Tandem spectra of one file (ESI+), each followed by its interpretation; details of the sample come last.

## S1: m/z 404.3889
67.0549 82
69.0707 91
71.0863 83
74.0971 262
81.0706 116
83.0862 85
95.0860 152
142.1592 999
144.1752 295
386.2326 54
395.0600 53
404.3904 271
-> [M+H]+ of C27H49NO; probably amylamine-C22:3, CCC=CCC=CCC=CCCCCCCCCCCCC(=O)NCCCCC or a near isomer. Class: Fatty Acyls. (p = 0.90). Observed at 12.0 min.
Fragment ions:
- m/z 404.3904 C27H50NO+ precursor
- m/z 144.1752 C9H22N+
- m/z 142.1592 C9H20N+
- m/z 95.0860 C7H11+
- m/z 83.0862 C6H11+
- m/z 81.0706 C6H9+
- m/z 74.0971 C4H12N+
- m/z 71.0863 C5H11+
- m/z 69.0707 C5H9+
- m/z 67.0549 C5H7+
Candidates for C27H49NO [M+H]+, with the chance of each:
- N-nonyloctadeca-9,12,15-trienamide, CCC=CCC=CCC=CCCCCCCCC(=O)NCCCCCCCCC (27%)
- amylamine-C22:3, CCC=CCC=CCC=CCCCCCCCCCCCC(=O)NCCCCC (4%)
- other (69%)

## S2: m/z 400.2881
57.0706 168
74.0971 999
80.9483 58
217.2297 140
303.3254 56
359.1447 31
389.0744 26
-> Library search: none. Candidate ion formulas, none certain: C22H42NO3S+, score 0.42. By mass alone: 74.0971 C4H12N+. Observed at 12.6 min.

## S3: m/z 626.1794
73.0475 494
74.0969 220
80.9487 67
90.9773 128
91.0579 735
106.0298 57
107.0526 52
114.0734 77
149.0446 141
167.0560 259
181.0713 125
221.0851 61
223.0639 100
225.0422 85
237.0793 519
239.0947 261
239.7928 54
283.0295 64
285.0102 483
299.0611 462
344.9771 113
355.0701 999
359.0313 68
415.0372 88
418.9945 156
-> Reads as siloxane background ion. (p = 0.95). Observed at 13.2 min.

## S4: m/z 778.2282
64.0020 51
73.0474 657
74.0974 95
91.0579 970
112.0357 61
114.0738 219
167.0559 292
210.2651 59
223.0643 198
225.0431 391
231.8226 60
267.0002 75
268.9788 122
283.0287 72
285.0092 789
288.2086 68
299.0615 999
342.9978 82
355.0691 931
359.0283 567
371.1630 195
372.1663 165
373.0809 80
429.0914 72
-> Reads as siloxane background ion. (p = 0.95). Observed at 12.8 min.

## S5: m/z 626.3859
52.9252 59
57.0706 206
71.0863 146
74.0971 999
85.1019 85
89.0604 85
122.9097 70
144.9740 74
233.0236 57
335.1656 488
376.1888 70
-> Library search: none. No confident formula. By mass alone: 89.0604 C4H9O2+, 85.1019 C6H13+, 74.0971 C4H12N+. Observed at 11.2 min.

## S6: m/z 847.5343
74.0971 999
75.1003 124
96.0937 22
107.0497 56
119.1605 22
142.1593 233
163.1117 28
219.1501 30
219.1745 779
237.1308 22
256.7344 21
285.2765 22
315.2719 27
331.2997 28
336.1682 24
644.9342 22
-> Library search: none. No confident formula. By mass alone: 142.1593 C9H20N+, 107.0497 C7H7O+, 74.0971 C4H12N+. Observed at 11.9 min.

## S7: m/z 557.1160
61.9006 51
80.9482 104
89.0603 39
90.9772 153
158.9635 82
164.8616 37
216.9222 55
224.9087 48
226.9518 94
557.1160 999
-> Reads as inorganic or metal-containing ion. (p = 0.65). Observed at 12.3 min.

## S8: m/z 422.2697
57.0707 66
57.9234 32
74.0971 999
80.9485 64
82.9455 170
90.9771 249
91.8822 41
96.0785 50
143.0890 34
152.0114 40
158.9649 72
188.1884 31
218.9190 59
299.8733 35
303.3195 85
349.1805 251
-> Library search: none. Candidate ion formulas, none certain: C27H36NO3+, score 0.15. By mass alone: 74.0971 C4H12N+. Observed at 13.0 min.

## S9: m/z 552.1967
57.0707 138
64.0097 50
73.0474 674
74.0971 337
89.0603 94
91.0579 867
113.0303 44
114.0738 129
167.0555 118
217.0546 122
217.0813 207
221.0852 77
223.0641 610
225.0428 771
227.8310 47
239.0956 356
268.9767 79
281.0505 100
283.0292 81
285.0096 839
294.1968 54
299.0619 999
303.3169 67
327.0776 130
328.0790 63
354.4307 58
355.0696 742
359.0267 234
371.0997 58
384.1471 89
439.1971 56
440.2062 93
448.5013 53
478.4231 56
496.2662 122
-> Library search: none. No confident formula. By mass alone: 89.0603 C4H9O2+, 74.0971 C4H12N+. Observed at 11.7 min.

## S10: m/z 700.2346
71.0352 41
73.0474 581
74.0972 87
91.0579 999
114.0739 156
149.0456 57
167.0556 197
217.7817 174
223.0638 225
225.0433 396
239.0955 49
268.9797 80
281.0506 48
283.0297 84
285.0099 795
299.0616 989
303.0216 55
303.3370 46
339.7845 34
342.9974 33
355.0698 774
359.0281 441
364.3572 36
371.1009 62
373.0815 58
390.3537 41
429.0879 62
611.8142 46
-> Reads as siloxane background ion. (p = 0.95). Observed at 13.3 min.

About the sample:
Source given for the study: environmental samples
Mass spectrometer: Q Exactive HF
Preparation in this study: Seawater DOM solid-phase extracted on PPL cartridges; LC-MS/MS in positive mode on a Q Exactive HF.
Sample: extract: PPL solid-phase extraction; setting: incubation experiment E2; material: seawater dissolved organic matter; method: LC-MS/MS positive mode, Q Exactive HF
Data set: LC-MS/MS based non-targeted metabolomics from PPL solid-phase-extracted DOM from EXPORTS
Tags: DOM, LC-MS/MS
Accession: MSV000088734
